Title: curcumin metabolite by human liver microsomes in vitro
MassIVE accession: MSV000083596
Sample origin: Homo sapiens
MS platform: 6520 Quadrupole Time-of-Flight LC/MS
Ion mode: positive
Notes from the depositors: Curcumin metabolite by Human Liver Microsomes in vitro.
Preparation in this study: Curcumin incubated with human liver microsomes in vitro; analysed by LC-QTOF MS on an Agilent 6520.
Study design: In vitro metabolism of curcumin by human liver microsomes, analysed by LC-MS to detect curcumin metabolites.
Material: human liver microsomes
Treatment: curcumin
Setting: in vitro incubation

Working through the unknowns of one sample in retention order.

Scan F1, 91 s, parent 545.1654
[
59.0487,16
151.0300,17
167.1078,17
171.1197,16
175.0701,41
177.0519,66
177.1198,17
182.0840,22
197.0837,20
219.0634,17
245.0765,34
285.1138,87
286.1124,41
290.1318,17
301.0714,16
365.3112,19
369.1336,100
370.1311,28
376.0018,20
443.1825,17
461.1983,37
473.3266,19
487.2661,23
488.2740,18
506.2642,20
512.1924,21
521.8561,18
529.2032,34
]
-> Ion formula probably C27H29O12+. A better scan would help confirm this. Much of the strong signal is not assigned to this ion.

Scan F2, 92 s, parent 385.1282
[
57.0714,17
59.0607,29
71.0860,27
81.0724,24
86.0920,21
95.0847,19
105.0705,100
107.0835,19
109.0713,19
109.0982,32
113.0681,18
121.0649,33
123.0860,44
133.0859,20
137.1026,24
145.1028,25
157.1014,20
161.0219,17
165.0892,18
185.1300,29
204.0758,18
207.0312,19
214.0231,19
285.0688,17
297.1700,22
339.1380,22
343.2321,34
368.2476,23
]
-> Ion formula probably C21H21O7+. A better scan would help confirm this. Much of the strong signal is not assigned to this ion.

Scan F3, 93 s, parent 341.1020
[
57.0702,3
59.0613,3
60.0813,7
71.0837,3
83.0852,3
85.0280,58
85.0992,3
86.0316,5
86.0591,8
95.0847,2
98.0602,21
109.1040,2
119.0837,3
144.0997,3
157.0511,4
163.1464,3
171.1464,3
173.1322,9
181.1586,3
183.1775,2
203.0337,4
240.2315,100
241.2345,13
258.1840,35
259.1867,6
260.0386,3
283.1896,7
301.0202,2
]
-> Ion formula probably C19H17O6+. Much of the strong signal is not assigned to this ion.

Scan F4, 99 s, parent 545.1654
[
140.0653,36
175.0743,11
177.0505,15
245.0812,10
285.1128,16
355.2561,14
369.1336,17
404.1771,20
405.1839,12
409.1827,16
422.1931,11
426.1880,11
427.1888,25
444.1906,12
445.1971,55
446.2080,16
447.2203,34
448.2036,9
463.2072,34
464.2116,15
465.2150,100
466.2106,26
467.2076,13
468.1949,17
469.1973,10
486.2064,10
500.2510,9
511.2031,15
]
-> Ion formula probably C27H29O12+. A better scan would help confirm this. Much of the strong signal is not assigned to this ion.

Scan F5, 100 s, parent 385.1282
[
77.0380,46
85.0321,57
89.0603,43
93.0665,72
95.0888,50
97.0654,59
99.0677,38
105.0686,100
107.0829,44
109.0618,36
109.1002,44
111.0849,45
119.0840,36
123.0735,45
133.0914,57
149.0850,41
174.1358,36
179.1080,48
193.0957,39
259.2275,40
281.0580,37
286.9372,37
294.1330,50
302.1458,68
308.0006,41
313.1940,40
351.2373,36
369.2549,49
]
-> Ion formula probably C21H21O7+. A better scan would help confirm this. Much of the strong signal is not assigned to this ion.

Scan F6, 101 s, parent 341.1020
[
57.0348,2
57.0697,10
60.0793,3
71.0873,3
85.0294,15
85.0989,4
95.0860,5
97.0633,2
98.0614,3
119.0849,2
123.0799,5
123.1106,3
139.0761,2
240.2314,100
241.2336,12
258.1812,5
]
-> Fragments with one fitting formula: 95.0860 C7H11+, 57.0697 C4H9+.

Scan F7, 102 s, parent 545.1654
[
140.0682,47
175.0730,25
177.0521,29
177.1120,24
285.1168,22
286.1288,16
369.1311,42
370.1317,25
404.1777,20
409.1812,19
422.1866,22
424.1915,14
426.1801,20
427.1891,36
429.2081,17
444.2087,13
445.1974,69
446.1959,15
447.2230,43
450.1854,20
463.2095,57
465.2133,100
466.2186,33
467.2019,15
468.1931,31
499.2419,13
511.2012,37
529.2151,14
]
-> Ion formula probably C27H29O12+. A better scan would help confirm this. Much of the strong signal is not assigned to this ion.

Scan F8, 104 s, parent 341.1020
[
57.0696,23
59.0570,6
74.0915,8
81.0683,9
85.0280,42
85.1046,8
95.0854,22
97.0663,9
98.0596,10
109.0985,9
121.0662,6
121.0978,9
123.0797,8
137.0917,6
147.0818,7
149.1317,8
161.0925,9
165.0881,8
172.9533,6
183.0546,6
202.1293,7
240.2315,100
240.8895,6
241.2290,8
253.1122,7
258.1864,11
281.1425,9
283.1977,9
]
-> Fragments with one fitting formula: 95.0854 C7H11+, 85.0280 C4H5O2+, 57.0696 C4H9+.
